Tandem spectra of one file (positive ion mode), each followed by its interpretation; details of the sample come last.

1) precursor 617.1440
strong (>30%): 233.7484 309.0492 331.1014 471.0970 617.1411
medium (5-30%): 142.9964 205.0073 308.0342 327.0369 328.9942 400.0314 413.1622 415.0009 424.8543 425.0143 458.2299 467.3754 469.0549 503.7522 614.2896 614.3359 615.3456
Tentatively kaempferol-3-O-rutinoside, CC1OC(OCC2OC(Oc3c(-c4ccc(O)cc4)oc4cc(O)cc(O)c4c3=O)C(O)C(O)C2O)C(O)C(O)C1O or a related isomer (C27H30O15, [M+Na]+). Likely class: Flavonoids. Observed at 3.6 min.
Annotated peaks: m/z 471.0970 C23H19O11+; m/z 425.0143 C18H10NaO11+; m/z 309.0492 C10H13O11+
Structure candidates for C27H30O15 [M+Na]+, most likely first: kaempferol-3-O-rutinoside, CC1OC(OCC2OC(Oc3c(-c4ccc(O)cc4)oc4cc(O)cc(O)c4c3=O)C(O)C(O)C2O)C(O)C(O)C1O 0.57; none of these 0.43

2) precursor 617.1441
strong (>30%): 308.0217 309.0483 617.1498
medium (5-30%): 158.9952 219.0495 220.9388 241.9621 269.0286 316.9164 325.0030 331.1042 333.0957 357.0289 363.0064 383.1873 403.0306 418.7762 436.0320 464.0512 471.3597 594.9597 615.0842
Tentatively kaempferol-3-O-rutinoside, CC1OC(OCC2OC(Oc3c(-c4ccc(O)cc4)oc4cc(O)cc(O)c4c3=O)C(O)C(O)C2O)C(O)C(O)C1O or a related isomer (C27H30O15, [M+Na]+). Observed at 3.6 min.

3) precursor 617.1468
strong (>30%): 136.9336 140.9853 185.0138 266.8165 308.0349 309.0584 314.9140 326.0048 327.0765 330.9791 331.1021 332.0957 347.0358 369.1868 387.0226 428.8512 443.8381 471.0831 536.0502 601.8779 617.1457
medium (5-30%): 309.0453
Tentatively kaempferol-3-O-rutinoside, CC1OC(OCC2OC(Oc3c(-c4ccc(O)cc4)oc4cc(O)cc(O)c4c3=O)C(O)C(O)C2O)C(O)C(O)C1O or a related isomer (C27H30O15, [M+Na]+). Likely class: Flavonoids. Observed at 3.6 min.
Annotated peaks: m/z 617.1457 precursor; m/z 471.0831 C19H19O14+; m/z 347.0358 C14H12NaO9+
Structure candidates for C27H30O15 [M+Na]+, most likely first: kaempferol-3-O-rutinoside, CC1OC(OCC2OC(Oc3c(-c4ccc(O)cc4)oc4cc(O)cc(O)c4c3=O)C(O)C(O)C2O)C(O)C(O)C1O 0.34; CC1OC(OCC2OC(Oc3c(-c4ccc(O)c(O)c4)oc4cccc(O)c4c3=O)C(O)C(O)C2O)C(O)C(O)C1O 0.04; kaempfenol-3-rham(4)-gluc, CC1OC(OC2C(CO)OC(Oc3c(-c4ccc(O)cc4)oc4cc(O)cc(O)c4c3=O)C(O)C2O)C(O)C(O)C1O 0.03; Datiscetin-3-O-rutinoside, CC1OC(OCC2OC(Oc3c(-c4ccccc4O)oc4cc(O)cc(O)c4c3=O)C(O)C(O)C2O)C(O)C(O)C1O 0.03; none of these 0.56

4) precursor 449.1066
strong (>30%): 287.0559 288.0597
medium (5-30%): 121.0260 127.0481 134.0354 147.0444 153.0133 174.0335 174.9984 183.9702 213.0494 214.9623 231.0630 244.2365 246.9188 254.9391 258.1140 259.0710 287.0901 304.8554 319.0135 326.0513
Composition C21H21O11+; not identified further. Much of the strong signal is not assigned to this ion. Observed at 3.7 min.

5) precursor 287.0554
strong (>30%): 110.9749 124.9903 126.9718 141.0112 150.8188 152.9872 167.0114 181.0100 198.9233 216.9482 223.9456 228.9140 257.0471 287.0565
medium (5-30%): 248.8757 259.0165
Composition C15H11O6+; not identified further. Possibly formed in the source. Much of the strong signal is not assigned to this ion. Observed at 3.7 min.

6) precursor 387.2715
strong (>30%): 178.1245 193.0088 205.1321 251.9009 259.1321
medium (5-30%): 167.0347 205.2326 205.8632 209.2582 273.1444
Composition C20H36N4NaO2+; not identified further. A better scan would help confirm this. Observed at 4.0 min.
Annotated peaks: m/z 178.1245 C11H16NO+

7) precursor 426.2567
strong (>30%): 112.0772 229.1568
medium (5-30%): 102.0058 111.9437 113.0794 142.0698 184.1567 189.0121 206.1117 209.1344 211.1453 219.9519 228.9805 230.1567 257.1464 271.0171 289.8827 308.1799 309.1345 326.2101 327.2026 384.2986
Ion formula probably C21H36N3O6+. Observed at 4.1 min.
Annotated peaks: m/z 326.2101 C16H28N3O4+; m/z 309.1345 C16H21O6+; m/z 230.1567 C15H20NO+; m/z 211.1453 C11H19N2O2+; m/z 209.1344 C16H17+; m/z 206.1117 C7H16N3O4+; m/z 112.0772 C6H10NO+
Structure candidates for C21H35N3O6 [M+H]+, most likely first: CC(C)C(NC(=O)C1CCN(C(=O)C2CCCN2C(=O)OC(C)(C)C)CC1)C(=O)O 0.38; none of these 0.62

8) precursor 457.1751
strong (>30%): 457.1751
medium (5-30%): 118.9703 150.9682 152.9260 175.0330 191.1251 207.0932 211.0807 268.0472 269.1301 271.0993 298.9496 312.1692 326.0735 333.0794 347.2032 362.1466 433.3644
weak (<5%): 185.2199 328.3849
Ion formula probably C25H26N2NaO5+. Another ion of the same compound would help confirm this. Observed at 4.2 min.

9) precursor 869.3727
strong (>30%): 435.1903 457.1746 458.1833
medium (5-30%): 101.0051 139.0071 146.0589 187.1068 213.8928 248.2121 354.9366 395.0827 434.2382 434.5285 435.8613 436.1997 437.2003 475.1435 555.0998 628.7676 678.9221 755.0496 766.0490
Likely formula C25H26N2O5 ([2M+H]+, ion C50H53N4O10+). Another ion of the same compound would help confirm this. Observed at 4.3 min.
Annotated peaks: m/z 248.2121 C15H26N3+; m/z 187.1068 C8H15N2O3+

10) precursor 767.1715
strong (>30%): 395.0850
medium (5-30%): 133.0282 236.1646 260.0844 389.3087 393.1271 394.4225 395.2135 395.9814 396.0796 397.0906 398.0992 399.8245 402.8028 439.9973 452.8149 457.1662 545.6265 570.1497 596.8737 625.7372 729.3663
Likely O=C1OC(N2C(=O)CCC2C(=O)Nc2ccc(F)c(F)c2)c2ccccc21 or a close isomer (C19H14F2N2O4, [2M+Na]+). Another ion of the same compound would help confirm this. Observed at 4.4 min.

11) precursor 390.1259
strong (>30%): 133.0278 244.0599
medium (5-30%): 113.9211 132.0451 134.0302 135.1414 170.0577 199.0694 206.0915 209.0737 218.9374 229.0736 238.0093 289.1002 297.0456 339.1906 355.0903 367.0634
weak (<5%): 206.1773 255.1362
Likely O=C1OC(N2C(=O)CCC2C(=O)Nc2ccc(F)c(F)c2)c2ccccc21 or a close isomer (C19H14F2N2O4, [M+NH4]+). Observed at 4.4 min.
Annotated peaks: m/z 355.0903 C19H13F2N2O3+; m/z 297.0456 C16H7F2N2O2+; m/z 206.0915 C10H12N3O2+; m/z 133.0278 C8H5O2+
Structure candidates for C19H14F2N2O4 [M+NH4]+, most likely first: O=C1OC(N2C(=O)CCC2C(=O)Nc2ccc(F)c(F)c2)c2ccccc21 0.38; O=C1OC(N2C(=O)CCC2C(=O)Nc2ccc(F)cc2F)c2ccccc21 0.07; none of these 0.55

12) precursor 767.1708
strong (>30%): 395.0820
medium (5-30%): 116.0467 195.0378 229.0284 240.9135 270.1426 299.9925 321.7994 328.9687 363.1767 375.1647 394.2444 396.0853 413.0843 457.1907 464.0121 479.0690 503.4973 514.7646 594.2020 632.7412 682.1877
Likely O=C1OC(N2C(=O)CCC2C(=O)Nc2ccc(F)c(F)c2)c2ccccc21 or a close isomer (C19H14F2N2O4, [2M+Na]+). Another ion of the same compound would help confirm this. Observed at 4.5 min.

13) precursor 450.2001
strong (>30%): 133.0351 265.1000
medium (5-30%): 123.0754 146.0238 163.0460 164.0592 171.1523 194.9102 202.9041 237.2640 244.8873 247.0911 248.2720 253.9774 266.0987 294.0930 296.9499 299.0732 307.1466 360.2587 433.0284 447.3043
[M+H]+ of C25H27N3O5, probably O=C(O)C1CCC(CNC(=O)C(Cc2ccccc2)n2c(=O)[nH]c3ccccc3c2=O)CC1. Much of the strong signal is not assigned to this ion. Observed at 4.5 min.

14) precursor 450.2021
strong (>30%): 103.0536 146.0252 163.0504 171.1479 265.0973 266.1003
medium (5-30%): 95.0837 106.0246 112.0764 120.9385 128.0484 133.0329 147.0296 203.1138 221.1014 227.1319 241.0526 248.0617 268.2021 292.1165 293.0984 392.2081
[M+H]+ of C25H27N3O5, probably O=C(O)C1CCC(CNC(=O)C(Cc2ccccc2)n2c(=O)[nH]c3ccccc3c2=O)CC1. Observed at 4.5 min.
Annotated peaks: m/z 293.0984 C22H13O+; m/z 292.1165 C15H18NO5+; m/z 265.0973 C16H13N2O2+ from *C(Cc1ccccc1)n1c(=O)[nH]c2ccccc2c1=O; m/z 171.1479 C9H19N2O+; m/z 163.0504 C8H7N2O2+ from *n1c(=O)[nH]c2ccccc2c1=O; m/z 128.0484 C9H6N+; m/z 112.0764 C6H10NO+; m/z 103.0536 C8H7+
Structure candidates for C25H27N3O5 [M+H]+, most likely first: O=C(O)C1CCC(CNC(=O)C(Cc2ccccc2)n2c(=O)[nH]c3ccccc3c2=O)CC1 0.72; none of these 0.28

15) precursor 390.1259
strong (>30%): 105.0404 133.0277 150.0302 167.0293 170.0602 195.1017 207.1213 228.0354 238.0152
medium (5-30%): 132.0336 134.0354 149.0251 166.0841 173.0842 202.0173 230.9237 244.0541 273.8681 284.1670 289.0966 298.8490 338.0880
Likely O=C1OC(N2C(=O)CCC2C(=O)Nc2ccc(F)c(F)c2)c2ccccc21 or a close isomer (C19H14F2N2O4, [M+NH4]+). A better scan would help confirm this. Observed at 4.5 min.
Annotated peaks: m/z 166.0841 C4H12N3O4+; m/z 133.0277 C8H5O2+
Structure candidates for C19H14F2N2O4 [M+NH4]+, most likely first: O=C1OC(N2C(=O)CCC2C(=O)Nc2ccc(F)c(F)c2)c2ccccc21 0.27; O=C1OC(N2C(=O)CCC2C(=O)Nc2ccc(F)cc2F)c2ccccc21 0.05; none of these 0.68

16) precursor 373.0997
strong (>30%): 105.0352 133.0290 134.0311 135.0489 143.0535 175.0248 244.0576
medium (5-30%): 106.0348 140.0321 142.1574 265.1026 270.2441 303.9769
[M+H]+ of C19H14F2N2O4, probably O=C1OC(N2C(=O)CCC2C(=O)Nc2ccc(F)c(F)c2)c2ccccc21. Likely class: Carboxylic acids and derivatives. Observed at 4.7 min.
Annotated peaks: m/z 244.0576 C14H8F2NO+; m/z 140.0321 C7H4F2N+
Structure candidates for C19H14F2N2O4 [M+H]+, most likely first: O=C1OC(N2C(=O)CCC2C(=O)Nc2ccc(F)c(F)c2)c2ccccc21 0.81; O=C1OC(N2C(=O)CCC2C(=O)Nc2ccc(F)cc2F)c2ccccc21 0.04; none of these 0.15

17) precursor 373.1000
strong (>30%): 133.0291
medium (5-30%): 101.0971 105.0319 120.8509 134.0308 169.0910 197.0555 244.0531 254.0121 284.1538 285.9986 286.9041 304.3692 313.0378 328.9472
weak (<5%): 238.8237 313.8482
[M+H]+ of C19H14F2N2O4, probably O=C1OC(N2C(=O)CCC2C(=O)Nc2ccc(F)c(F)c2)c2ccccc21. Likely class: Carboxylic acids and derivatives. Observed at 4.7 min.
Annotated peaks: m/z 197.0555 C8H9N2O4+; m/z 105.0319 C7H5O+ benzoyl
Structure candidates for C19H14F2N2O4 [M+H]+, most likely first: O=C1OC(N2C(=O)CCC2C(=O)Nc2ccc(F)c(F)c2)c2ccccc21 0.72; O=C1OC(N2C(=O)CCC2C(=O)Nc2ccc(F)cc2F)c2ccccc21 0.10; none of these 0.18

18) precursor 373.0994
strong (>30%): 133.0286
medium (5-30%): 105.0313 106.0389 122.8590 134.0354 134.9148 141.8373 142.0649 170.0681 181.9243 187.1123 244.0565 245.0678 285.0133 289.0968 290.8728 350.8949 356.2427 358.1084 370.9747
[M+H]+ of C19H14F2N2O4, probably O=C1OC(N2C(=O)CCC2C(=O)Nc2ccc(F)c(F)c2)c2ccccc21. Likely class: Carboxylic acids and derivatives. Observed at 4.7 min.
Annotated peaks: m/z 105.0313 C2H5N2O3+
Structure candidates for C19H14F2N2O4 [M+H]+, most likely first: O=C1OC(N2C(=O)CCC2C(=O)Nc2ccc(F)c(F)c2)c2ccccc21 0.81; none of these 0.19

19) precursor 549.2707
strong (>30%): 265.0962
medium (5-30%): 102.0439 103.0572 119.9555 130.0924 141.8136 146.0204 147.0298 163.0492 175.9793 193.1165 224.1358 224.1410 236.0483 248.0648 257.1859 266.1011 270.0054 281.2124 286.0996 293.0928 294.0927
[M+H]+ of C30H36N4O6, probably CC(C)C(NC(=O)C(Cc1ccccc1)n1c(=O)[nH]c2ccccc2c1=O)C(=O)NCC1CCC(C(=O)O)CC1. Likely class: Carboxylic acids and derivatives. Observed at 4.8 min.
Annotated peaks: m/z 294.0927 C21H12NO+; m/z 293.0928 C17H13N2O3+ from *C(=O)C(Cc1ccccc1)n1c(=O)[nH]c2ccccc2c1=O; m/z 286.0996 C18H12N3O+; m/z 281.2124 C17H29O3+; m/z 257.1859 C13H25N2O3+ from *NC(C(=O)NCC1CCC(C(=O)O)CC1)C(C)C; m/z 248.0648 C11H10N3O4+; m/z 224.1410 C11H18N3O2+; m/z 163.0492 C8H7N2O2+ from *n1c(=O)[nH]c2ccccc2c1=O; m/z 146.0204 C3H4N3O4+
Structure candidates for C30H36N4O6 [M+H]+, most likely first: CC(C)C(NC(=O)C(Cc1ccccc1)n1c(=O)[nH]c2ccccc2c1=O)C(=O)NCC1CCC(C(=O)O)CC1 0.72; none of these 0.28

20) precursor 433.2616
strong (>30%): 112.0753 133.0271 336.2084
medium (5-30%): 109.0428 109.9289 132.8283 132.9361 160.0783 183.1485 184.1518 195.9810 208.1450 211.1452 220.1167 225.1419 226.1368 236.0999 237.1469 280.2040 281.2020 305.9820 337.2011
[M+H]+ of C23H33FN4O3, probably CC(C)C(NC(=O)C1CCN(C(=O)C2CCCN2)CC1)C(=O)NCc1ccc(F)cc1. Likely class: Carboxylic acids and derivatives. Observed at 4.8 min.
Annotated peaks: m/z 237.1469 C14H21O3+; m/z 184.1518 C11H19FN+; m/z 183.1485 C10H19N2O+ from *C1CCN(C(=O)C2CCCN2)CC1; m/z 160.0783 C7H11FNO2+; m/z 112.0753 C6H10NO+; m/z 109.0428 C2H6FN2O2+
Structure candidates for C23H33FN4O3 [M+H]+, most likely first: CC(C)C(NC(=O)C1CCN(C(=O)C2CCCN2)CC1)C(=O)NCc1ccc(F)cc1 0.83; none of these 0.17

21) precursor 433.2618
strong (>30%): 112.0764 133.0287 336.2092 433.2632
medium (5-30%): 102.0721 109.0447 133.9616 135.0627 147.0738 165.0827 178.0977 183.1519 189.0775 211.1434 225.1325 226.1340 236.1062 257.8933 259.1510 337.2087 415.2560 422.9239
[M+H]+ of C23H33FN4O3, probably CC(C)C(NC(=O)C1CCN(C(=O)C2CCCN2)CC1)C(=O)NCc1ccc(F)cc1. Likely class: Carboxylic acids and derivatives. Observed at 4.8 min.
Annotated peaks: m/z 433.2632 precursor; m/z 415.2560 C23H32FN4O2+; m/z 337.2087 C22H26FN2+; m/z 183.1519 C10H19N2O+ from *C1CCN(C(=O)C2CCCN2)CC1; m/z 165.0827 C9H10FN2+; m/z 135.0627 C9H8F+; m/z 112.0764 C6H10NO+; m/z 109.0447 C7H6F+ fluorobenzyl; m/z 102.0721 C5H9FN+
Structure candidates for C23H33FN4O3 [M+H]+, most likely first: CC(C)C(NC(=O)C1CCN(C(=O)C2CCCN2)CC1)C(=O)NCc1ccc(F)cc1 0.83; none of these 0.17

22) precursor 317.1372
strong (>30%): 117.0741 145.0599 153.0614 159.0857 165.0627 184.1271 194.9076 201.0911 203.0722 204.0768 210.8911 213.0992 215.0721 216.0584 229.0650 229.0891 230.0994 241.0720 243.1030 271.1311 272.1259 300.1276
Ion formula probably C18H21O5+. Much of the strong signal is not assigned to this ion. Observed at 5.1 min.

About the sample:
MS platform: maXis
Sample: method: Bruker maXis qTOF, positive ESI, C18 reversed phase LC-MS/MS; material: natural product library compound MLS002695239; run type: standard
Data set: NIH Natural Products Library
